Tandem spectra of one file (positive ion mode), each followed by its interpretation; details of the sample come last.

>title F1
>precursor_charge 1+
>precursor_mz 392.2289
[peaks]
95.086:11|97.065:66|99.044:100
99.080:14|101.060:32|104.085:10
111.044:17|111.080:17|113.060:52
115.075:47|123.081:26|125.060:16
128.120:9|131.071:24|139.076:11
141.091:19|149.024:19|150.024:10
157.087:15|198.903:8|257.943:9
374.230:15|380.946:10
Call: Tentative composition C18H34NO8+. Observed at 82 s.
Peak formulas, by exact mass: 95.086 C7H11+; 97.065 C6H9O+; 99.044 C5H7O2+; 99.080 C6H11O+; 101.060 C5H9O2+; 111.044 C6H7O2+; 111.080 C7H11O+; 113.060 C6H9O2+; 115.075 C6H11O2+; 123.081 C8H11O+; 125.060 C7H9O2+; 131.071 C6H11O3+; 139.076 C8H11O2+; 141.091 C8H13O2+; 149.024 C8H5O3+; 157.087 C8H13O3+

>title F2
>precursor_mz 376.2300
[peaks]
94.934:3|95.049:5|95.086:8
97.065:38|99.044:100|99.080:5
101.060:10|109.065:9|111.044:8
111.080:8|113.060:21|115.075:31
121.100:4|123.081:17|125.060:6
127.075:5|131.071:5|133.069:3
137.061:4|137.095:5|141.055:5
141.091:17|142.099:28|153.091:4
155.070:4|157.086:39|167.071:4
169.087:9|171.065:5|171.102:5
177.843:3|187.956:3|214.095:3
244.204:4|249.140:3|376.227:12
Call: Small ions: 131.071 C6H11O3+, 123.081 C8H11O+, 109.065 C7H9O+, 95.086 C7H11+. Observed at 83 s.

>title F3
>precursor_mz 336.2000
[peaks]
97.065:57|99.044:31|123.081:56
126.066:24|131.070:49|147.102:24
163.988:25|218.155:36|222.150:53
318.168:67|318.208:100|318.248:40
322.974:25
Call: Tentative composition C15H30NO7+. Another ion of the same compound would help confirm this. Observed at 85 s.
Peak formulas, by exact mass: 97.065 C6H9O+; 99.044 C5H7O2+; 123.081 C8H11O+; 131.070 C6H11O3+; 147.102 C7H15O3+; 218.155 C14H20NO+; 222.150 C13H20NO2+

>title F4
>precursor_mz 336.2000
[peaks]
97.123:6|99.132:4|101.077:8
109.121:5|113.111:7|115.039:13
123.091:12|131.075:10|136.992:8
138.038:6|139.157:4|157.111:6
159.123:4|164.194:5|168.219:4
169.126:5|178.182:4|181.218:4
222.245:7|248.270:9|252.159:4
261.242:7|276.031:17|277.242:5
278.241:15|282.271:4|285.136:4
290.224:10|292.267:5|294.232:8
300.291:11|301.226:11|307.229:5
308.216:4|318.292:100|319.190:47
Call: Small ions: 123.091 C7H11N2+, 115.039 C5H7O3+. Observed at 86 s.

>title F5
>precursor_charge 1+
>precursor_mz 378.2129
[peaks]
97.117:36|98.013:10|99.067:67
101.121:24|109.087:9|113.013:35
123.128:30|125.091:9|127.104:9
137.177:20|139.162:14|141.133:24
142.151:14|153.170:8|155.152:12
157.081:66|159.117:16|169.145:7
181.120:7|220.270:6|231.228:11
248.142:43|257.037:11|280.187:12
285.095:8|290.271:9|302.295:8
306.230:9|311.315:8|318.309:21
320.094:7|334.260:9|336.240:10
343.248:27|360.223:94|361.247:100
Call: Tentative composition C17H32NO8+. A better scan would help confirm this. Observed at 87 s.

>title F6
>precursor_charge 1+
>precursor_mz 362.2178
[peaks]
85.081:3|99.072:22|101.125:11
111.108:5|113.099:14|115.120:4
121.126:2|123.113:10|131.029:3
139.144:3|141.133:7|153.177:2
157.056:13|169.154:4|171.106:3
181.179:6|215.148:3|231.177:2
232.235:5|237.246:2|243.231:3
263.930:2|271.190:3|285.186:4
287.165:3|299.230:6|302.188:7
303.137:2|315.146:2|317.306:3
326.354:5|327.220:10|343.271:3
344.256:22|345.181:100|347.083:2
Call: Tentative composition C17H32NO7+. A better scan would help confirm this. Observed at 89 s.

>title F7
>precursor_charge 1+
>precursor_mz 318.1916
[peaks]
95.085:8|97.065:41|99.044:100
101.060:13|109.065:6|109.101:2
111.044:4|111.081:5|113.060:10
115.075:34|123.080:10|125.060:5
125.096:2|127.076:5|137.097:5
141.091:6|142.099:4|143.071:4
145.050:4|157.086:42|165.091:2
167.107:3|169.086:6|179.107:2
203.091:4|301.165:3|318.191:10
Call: C15H28NO6+; most likely C15H24O6 as [M+NH4]+. No structure assigned. Observed at 89 s.
Peak formulas, by exact mass: 95.085 C7H11+; 97.065 C6H9O+; 99.044 C5H7O2+; 101.060 C5H9O2+; 109.065 C7H9O+; 111.044 C6H7O2+; 111.081 C7H11O+; 113.060 C6H9O2+; 115.075 C6H11O2+; 123.080 C8H11O+; 125.060 C7H9O2+; 127.076 C7H11O2+; 137.097 C9H13O+; 141.091 C8H13O2+; 143.071 C7H11O3+; 145.050 C6H9O4+; 157.086 C8H13O3+; 169.086 C9H13O3+; 203.091 C9H15O5+; 318.191 C15H28NO6+ precursor
Structure candidates for C15H24O6 [M+NH4]+, most likely first: CC=COC1C(C2COC(C)(C)O2)OC2OC(C)(C)OC21 11%; other 89%

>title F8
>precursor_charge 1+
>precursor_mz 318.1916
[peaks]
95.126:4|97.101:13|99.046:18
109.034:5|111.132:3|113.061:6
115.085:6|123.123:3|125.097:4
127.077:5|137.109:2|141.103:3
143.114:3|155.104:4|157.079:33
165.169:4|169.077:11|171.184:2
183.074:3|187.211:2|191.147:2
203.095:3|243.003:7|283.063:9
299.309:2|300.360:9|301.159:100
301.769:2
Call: The ion is C15H28NO6+. A better scan would help confirm this. Some main peaks are unassigned, so the spectrum may be mixed. Observed at 90 s.

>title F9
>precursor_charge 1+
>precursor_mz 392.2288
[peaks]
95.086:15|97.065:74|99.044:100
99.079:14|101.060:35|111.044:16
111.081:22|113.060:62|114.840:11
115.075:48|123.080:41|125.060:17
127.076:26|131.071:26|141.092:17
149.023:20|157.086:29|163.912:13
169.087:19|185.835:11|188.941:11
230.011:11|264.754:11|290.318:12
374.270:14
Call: Tentative composition C18H34NO8+. Observed at 90 s.
Peak formulas, by exact mass: 95.086 C7H11+; 97.065 C6H9O+; 99.044 C5H7O2+; 101.060 C5H9O2+; 111.044 C6H7O2+; 111.081 C7H11O+; 113.060 C6H9O2+; 115.075 C6H11O2+; 123.080 C8H11O+; 125.060 C7H9O2+; 127.076 C7H11O2+; 131.071 C6H11O3+; 141.092 C8H13O2+; 149.023 C8H5O3+; 157.086 C8H13O3+; 169.087 C9H13O3+

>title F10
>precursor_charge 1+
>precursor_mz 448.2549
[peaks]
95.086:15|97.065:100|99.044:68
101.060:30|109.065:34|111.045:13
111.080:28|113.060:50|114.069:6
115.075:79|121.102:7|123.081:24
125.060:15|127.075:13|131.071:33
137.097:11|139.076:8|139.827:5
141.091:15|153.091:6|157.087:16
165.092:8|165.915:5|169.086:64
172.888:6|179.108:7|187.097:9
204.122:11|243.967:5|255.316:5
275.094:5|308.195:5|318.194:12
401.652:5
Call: Tentative composition C21H38NO9+. Observed at 92 s.
Peak formulas, by exact mass: 95.086 C7H11+; 97.065 C6H9O+; 99.044 C5H7O2+; 101.060 C5H9O2+; 109.065 C7H9O+; 111.045 C6H7O2+; 111.080 C7H11O+; 113.060 C6H9O2+; 115.075 C6H11O2+; 121.102 C9H13+; 123.081 C8H11O+; 125.060 C7H9O2+; 127.075 C7H11O2+; 131.071 C6H11O3+; 137.097 C9H13O+; 139.076 C8H11O2+; 141.091 C8H13O2+; 153.091 C9H13O2+; 157.087 C8H13O3+; 165.092 C10H13O2+; 169.086 C9H13O3+; 179.108 C11H15O2+; 187.097 C9H15O4+; 204.122 C9H18NO4+

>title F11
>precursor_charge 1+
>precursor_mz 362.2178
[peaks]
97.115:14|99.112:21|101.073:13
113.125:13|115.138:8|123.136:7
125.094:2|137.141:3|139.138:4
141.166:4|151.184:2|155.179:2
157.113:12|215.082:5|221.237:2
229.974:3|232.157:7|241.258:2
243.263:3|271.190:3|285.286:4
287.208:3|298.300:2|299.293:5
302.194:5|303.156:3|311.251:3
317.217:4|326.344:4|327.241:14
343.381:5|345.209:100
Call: Tentative composition C17H32NO7+. A better scan would help confirm this. Some main peaks are unassigned, so the spectrum may be mixed. Observed at 97 s.

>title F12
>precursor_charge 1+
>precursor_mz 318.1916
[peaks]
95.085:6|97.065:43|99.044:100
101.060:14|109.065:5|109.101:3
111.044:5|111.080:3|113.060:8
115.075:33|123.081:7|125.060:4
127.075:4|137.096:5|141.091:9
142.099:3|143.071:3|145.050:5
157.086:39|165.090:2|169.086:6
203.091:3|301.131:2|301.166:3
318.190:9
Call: C15H28NO6+; most likely C15H24O6 as [M+NH4]+. No structure assigned. Observed at 97 s.
Peak formulas, by exact mass: 95.085 C7H11+; 97.065 C6H9O+; 99.044 C5H7O2+; 101.060 C5H9O2+; 109.065 C7H9O+; 111.044 C6H7O2+; 113.060 C6H9O2+; 115.075 C6H11O2+; 123.081 C8H11O+; 127.075 C7H11O2+; 137.096 C9H13O+; 141.091 C8H13O2+; 145.050 C6H9O4+; 157.086 C8H13O3+; 169.086 C9H13O3+; 318.190 C15H28NO6+ precursor
Structure candidates for C15H24O6 [M+NH4]+, most likely first: CC=COC1C(C2COC(C)(C)O2)OC2OC(C)(C)OC21 11%; other 89%

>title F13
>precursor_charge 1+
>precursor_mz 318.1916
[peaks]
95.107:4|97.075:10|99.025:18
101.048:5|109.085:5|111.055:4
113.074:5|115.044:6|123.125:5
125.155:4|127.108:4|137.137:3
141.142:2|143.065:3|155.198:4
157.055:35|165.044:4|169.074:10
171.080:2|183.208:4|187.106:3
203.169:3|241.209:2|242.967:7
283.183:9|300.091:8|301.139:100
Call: The ion is C15H28NO6+. A better scan would help confirm this. Some main peaks are unassigned, so the spectrum may be mixed. Observed at 98 s.

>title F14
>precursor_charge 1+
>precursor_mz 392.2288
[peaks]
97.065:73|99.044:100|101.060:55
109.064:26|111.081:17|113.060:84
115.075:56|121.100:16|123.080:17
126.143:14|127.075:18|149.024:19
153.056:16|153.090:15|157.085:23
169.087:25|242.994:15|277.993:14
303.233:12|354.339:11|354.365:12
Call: Tentative composition C18H34NO8+. Observed at 99 s.
Peak formulas, by exact mass: 97.065 C6H9O+; 99.044 C5H7O2+; 101.060 C5H9O2+; 109.064 C7H9O+; 111.081 C7H11O+; 113.060 C6H9O2+; 115.075 C6H11O2+; 121.100 C9H13+; 123.080 C8H11O+; 127.075 C7H11O2+; 149.024 C8H5O3+

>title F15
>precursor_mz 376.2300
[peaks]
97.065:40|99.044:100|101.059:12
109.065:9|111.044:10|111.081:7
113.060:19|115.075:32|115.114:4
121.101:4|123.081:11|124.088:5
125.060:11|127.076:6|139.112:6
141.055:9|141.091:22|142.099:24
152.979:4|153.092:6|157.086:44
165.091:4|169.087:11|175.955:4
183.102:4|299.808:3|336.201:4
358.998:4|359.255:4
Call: Small ions: 141.055 C7H9O3+, 127.076 C7H11O2+, 111.081 C7H11O+. Observed at 100 s.

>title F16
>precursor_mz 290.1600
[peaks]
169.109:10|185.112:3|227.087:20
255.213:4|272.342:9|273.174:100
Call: The ion is C13H24NO6+. A better scan would help confirm this. Some main peaks are unassigned, so the spectrum may be mixed. Observed at 103 s.

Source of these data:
Organism or sample type: Homo sapiens
Acquired on: LTQ Velos ETD
Study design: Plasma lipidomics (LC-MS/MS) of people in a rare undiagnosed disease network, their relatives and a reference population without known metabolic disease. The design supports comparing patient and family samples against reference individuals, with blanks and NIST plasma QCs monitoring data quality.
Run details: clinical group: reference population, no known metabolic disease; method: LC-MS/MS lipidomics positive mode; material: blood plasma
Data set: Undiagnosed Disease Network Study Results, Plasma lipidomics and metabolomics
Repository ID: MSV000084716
